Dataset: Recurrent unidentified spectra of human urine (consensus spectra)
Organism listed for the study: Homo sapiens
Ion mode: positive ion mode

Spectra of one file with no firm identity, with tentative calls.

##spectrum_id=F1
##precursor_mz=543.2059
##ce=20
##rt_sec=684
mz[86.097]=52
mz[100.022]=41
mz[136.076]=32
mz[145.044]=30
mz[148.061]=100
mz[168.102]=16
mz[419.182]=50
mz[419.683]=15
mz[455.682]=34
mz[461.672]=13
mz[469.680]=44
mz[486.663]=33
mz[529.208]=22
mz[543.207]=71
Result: By mass alone: 168.102 C9H14NO2+, 148.061 C5H10NO4+, 136.076 C8H10NO+, 86.097 C5H12N+.

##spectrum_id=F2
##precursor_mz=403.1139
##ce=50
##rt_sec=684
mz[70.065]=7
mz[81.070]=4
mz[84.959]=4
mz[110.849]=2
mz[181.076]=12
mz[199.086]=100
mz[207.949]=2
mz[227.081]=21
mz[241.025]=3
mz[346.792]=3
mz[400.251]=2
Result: Ion C19H19N2O8+, likely [M+H]+ of C19H18N2O8; structure open. Confidence 0.82.
Annotated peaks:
- 70.065: C4H8N+
- 81.070: C6H9+
- 181.076: C12H9N2+
- 199.086: C12H11N2O+
- 227.081: C13H11N2O2+
Possible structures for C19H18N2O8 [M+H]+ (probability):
- Cc1nc(C(=O)OC2OC(C(=O)O)C(O)C(O)C2O)cc2c1[nH]c1ccccc12 (in silico) 16%
- something else 84%

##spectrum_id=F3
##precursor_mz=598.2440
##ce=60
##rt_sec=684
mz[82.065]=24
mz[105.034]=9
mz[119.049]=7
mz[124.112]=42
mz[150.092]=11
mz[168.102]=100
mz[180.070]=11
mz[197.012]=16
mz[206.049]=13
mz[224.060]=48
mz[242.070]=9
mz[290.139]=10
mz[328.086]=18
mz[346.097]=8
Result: By mass alone: 168.102 C9H14NO2+, 150.092 C9H12NO+, 124.112 C8H14N+, 82.065 C5H8N+. Tentative formulas, best first: C27H40N3O10S+ 0.15.

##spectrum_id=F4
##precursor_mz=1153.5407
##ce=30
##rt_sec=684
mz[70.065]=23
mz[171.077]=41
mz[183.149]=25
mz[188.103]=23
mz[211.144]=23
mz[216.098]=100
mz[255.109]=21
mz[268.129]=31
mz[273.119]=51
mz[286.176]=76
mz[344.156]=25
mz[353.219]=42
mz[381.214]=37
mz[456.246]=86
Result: By mass alone: 171.077 C7H11N2O3+, 70.065 C4H8N+.

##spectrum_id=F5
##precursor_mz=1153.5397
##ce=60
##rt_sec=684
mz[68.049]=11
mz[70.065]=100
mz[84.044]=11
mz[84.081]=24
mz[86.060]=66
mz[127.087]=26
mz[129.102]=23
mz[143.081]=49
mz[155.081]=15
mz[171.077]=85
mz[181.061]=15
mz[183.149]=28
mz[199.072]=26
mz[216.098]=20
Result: By mass alone: 171.077 C7H11N2O3+, 155.081 C7H11N2O2+, 143.081 C6H11N2O2+, 129.102 C6H13N2O+, 127.087 C6H11N2O+, 86.060 C4H8NO+, 84.081 C5H10N+, 84.044 C4H6NO+, 70.065 C4H8N+, 68.049 C4H6N+.

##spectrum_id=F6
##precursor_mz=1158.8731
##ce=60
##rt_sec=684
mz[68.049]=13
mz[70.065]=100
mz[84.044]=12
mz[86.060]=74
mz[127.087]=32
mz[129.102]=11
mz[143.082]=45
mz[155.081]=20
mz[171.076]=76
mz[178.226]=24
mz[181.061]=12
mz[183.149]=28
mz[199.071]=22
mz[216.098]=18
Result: By mass alone: 171.076 C7H11N2O3+, 155.081 C7H11N2O2+, 143.082 C6H11N2O2+, 129.102 C6H13N2O+, 127.087 C6H11N2O+, 86.060 C4H8NO+, 84.044 C4H6NO+, 70.065 C4H8N+, 68.049 C4H6N+.

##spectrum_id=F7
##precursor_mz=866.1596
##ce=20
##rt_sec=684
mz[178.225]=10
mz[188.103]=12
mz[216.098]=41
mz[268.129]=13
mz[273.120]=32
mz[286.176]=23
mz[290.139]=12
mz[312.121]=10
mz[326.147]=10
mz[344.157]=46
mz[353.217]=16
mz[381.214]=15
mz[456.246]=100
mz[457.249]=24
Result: No annotation.

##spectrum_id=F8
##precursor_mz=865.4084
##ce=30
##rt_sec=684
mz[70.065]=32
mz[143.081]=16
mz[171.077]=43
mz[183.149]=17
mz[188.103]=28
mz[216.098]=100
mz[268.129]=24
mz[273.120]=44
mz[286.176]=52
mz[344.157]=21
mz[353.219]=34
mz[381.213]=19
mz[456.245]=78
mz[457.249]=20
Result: By mass alone: 171.077 C7H11N2O3+, 143.081 C6H11N2O2+, 70.065 C4H8N+.

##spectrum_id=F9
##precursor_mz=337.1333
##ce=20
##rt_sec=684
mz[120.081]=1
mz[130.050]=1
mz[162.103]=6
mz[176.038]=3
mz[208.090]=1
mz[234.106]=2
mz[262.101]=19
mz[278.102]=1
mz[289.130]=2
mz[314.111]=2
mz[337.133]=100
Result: Ion C15H21N4O3S+, likely [M+H]+ of C15H20N4O3S; structure open. Confidence 0.75.
Annotated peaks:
- 162.103: C9H12N3+
- 176.038: C6H10NO3S+
- 234.106: C12H16N3S+
- 262.101: C13H16N3OS+ (loss of C2H5NO2)
- 289.130: C14H17N4O3+ (loss of CH4S)
- 337.133: C15H21N4O3S+ (precursor)

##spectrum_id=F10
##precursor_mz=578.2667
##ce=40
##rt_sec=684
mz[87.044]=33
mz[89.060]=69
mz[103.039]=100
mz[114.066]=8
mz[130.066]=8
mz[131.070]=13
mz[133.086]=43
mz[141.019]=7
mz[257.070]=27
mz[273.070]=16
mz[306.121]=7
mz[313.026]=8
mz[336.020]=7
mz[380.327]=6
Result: Ion C22H44NO16+, likely [M+NH4]+ of C22H40O16; structure open. This scan alone may not settle the call. Confidence 0.92.
Annotated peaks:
- 87.044: C4H7O2+
- 89.060: C4H9O2+
- 103.039: C4H7O3+
- 131.070: C6H11O3+
- 133.086: C6H13O3+
- 141.019: C6H5O4+
- 313.026: C5H13O15+
Possible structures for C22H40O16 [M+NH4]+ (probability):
- O=C(COCCOCCOCCOCCOCCOCCOCCO)OC1OC(C(=O)O)C(O)C(O)C1O (in silico) 13%
- something else 87%

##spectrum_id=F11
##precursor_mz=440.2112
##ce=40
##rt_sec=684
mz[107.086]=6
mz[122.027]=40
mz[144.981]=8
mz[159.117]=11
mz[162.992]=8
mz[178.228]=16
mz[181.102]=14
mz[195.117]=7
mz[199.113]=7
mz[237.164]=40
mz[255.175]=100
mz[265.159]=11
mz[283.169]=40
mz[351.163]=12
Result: Best ion formula, uncertain: C22H34NO6S+. Confidence 0.68.
Annotated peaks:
- 107.086: C8H11+
- 122.027: C3H8NO2S+
- 144.981: CH5O6S+
- 159.117: C12H15+
- 181.102: C14H13+
- 195.117: C15H15+
- 199.113: C14H15O+
- 237.164: C18H21+
- 255.175: C18H23O+
- 265.159: C19H21O+
- 283.169: C19H23O2+
- 351.163: C19H27O4S+ (loss of C3H7NO2)

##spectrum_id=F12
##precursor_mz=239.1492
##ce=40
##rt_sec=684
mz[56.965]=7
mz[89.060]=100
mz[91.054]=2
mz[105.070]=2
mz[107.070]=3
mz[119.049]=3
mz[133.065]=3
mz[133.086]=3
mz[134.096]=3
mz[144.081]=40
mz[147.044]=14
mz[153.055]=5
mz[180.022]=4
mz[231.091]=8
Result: [M+H]+ of C10H22O6; a weak lead is pentaethylene glycol, OCCOCCOCCOCCOCCO or something close to it. Confidence 0.64.
Annotated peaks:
- 89.060: C4H9O2+
Possible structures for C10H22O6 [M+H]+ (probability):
- pentaethylene glycol, OCCOCCOCCOCCOCCO 43%
- something else 57%

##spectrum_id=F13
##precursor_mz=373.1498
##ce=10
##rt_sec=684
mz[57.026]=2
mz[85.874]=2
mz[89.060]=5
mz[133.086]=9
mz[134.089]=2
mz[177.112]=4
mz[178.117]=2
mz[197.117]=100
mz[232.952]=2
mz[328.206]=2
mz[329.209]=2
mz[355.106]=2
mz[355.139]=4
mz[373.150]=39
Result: Ion C17H25O9+, likely [M+H]+ of C17H24O9; structure open. This scan alone may not settle the call. Confidence 0.78.
Annotated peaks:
- 89.060: C4H9O2+
- 133.086: C6H13O3+
- 197.117: C11H17O3+
- 373.150: C17H25O9+ (precursor)

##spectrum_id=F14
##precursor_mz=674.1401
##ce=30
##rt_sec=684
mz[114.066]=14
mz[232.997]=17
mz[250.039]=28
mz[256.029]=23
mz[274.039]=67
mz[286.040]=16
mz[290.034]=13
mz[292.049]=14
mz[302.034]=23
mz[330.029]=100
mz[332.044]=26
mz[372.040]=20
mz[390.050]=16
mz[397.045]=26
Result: By mass alone: 114.066 C4H8N3O+.

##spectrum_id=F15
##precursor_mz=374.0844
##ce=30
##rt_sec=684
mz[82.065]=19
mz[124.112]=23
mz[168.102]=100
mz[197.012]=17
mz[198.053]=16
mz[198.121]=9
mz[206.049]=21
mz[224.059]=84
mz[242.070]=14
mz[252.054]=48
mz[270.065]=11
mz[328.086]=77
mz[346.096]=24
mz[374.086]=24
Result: The ion is C16H17NNaO8+. This scan alone may not settle the call. Some main peaks are unassigned, so the spectrum may be mixed.

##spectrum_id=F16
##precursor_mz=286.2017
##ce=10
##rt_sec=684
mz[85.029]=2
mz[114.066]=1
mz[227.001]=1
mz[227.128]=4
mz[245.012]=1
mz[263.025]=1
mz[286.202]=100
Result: Best ion formula, uncertain: C15H28NO4+. Confidence 0.80.
Annotated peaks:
- 85.029: C4H5O2+
- 227.128: C12H19O4+ (loss of C3H9N)
- 286.202: C15H28NO4+ (precursor)

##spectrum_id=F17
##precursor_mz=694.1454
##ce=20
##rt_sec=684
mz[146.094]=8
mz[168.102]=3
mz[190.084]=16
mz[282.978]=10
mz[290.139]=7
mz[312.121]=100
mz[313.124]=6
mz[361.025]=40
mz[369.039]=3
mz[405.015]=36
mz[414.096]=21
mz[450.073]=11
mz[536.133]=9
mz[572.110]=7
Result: Unknown.

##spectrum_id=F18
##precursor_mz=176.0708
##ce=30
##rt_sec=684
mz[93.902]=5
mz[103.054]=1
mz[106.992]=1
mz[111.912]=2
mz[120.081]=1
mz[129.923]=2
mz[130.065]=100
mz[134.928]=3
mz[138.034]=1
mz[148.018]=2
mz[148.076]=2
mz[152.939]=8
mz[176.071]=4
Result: Ion C10H10NO2+, likely [M+H]+ of C10H9NO2; structure open. Confidence 0.85.
Annotated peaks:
- 130.065: C9H8N+ (loss of CH2O2)
- 176.071: C10H10NO2+ (precursor)
Possible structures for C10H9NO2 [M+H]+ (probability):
- Indole-3-acetic acid, O=C(O)Cc1c[nH]c2ccccc12 28%
- something else 72%

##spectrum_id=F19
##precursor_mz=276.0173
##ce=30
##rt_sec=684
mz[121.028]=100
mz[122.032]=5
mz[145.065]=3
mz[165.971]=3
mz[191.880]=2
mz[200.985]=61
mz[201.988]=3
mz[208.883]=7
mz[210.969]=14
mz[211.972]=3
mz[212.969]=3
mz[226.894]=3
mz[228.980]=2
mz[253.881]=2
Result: Mass differences fit C2H5NO2 to 200.985. By mass alone: 121.028 C7H5O2+. Tentative formulas, best first: C9H10NO7S+ 0.16.

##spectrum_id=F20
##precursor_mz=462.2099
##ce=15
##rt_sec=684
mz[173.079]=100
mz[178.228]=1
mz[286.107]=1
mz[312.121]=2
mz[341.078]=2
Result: Tentative formulas, best first: C22H33NNaO8+ 0.17.

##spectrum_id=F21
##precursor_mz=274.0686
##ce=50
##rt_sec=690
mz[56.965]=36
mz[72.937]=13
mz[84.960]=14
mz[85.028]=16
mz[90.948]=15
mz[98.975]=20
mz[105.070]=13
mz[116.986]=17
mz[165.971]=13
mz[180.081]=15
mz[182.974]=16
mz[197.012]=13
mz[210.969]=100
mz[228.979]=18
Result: Best ion formula, uncertain: C12H13NNaO5+. This ion alone may not settle the call. Some main peaks are unassigned, so the spectrum may be mixed.

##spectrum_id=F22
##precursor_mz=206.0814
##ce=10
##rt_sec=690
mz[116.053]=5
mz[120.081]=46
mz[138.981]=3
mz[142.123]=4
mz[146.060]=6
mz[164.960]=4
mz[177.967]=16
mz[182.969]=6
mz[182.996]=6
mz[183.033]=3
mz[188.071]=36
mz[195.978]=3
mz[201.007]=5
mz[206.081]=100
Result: Ion C11H12NO3+, likely [M+H]+ of C11H11NO3; structure open. Confidence 0.89.
Annotated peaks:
- 120.081: C8H10N+ (loss of C3H2O3)
- 146.060: C9H8NO+ (loss of C2H4O2)
- 188.071: C11H10NO2+ (loss of H2O)
- 206.081: C11H12NO3+ (precursor)

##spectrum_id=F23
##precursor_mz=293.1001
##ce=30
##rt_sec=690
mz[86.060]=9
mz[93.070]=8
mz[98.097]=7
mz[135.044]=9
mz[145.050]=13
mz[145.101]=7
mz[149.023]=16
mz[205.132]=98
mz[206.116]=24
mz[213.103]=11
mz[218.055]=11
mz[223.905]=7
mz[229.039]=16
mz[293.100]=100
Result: By mass alone: 145.101 C11H13+, 145.050 C6H9O4+, 98.097 C6H12N+, 93.070 C7H9+, 86.060 C4H8NO+.

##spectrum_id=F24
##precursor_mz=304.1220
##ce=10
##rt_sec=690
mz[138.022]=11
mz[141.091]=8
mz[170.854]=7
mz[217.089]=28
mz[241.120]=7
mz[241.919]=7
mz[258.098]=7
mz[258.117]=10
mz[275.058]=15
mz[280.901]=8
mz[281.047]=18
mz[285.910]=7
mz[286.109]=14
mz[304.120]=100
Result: Mass differences fit CH2O2 to 258.117. By mass alone: 141.091 C8H13O2+.

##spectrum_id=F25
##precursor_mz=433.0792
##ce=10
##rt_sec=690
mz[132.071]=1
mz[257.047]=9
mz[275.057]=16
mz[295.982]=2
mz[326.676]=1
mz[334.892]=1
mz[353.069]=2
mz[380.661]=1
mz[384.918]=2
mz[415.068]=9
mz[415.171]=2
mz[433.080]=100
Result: Mass differences fit H2O to 415.068, C6H8O6 to 257.047.

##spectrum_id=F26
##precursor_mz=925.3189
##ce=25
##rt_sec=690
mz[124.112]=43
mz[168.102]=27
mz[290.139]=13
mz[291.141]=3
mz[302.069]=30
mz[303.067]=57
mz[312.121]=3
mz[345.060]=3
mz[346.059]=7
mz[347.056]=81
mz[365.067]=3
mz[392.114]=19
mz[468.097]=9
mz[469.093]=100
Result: By mass alone: 168.102 C9H14NO2+, 124.112 C8H14N+.

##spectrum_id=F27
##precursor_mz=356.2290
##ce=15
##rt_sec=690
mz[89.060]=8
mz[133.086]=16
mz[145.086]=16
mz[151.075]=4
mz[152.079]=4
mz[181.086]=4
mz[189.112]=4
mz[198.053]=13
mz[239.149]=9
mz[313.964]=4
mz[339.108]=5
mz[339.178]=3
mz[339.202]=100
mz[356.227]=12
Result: Mass differences fit NH3 to 339.202. Tentative formulas, best first: C15H34NO8+ 0.52. Top candidate: [M+NH4]+ of C15H30O8. Assuming C15H34NO8+: assigned ions: 339.202 C15H31O8+, 239.149 C10H23O6+, 145.086 C7H13O3+, 133.086 C6H13O3+, 89.060 C4H9O2+.

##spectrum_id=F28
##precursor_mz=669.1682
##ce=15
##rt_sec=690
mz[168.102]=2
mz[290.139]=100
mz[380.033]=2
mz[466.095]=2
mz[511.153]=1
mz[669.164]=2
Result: Tentative formulas, best first: C30H29N4O14+ 0.20.

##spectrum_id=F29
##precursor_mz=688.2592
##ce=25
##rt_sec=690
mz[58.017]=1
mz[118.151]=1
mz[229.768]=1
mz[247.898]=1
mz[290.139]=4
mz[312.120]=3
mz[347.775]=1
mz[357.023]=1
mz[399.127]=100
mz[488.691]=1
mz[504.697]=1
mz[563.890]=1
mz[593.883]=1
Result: Tentative formulas, best first: C27H47NO17P+ 0.14.
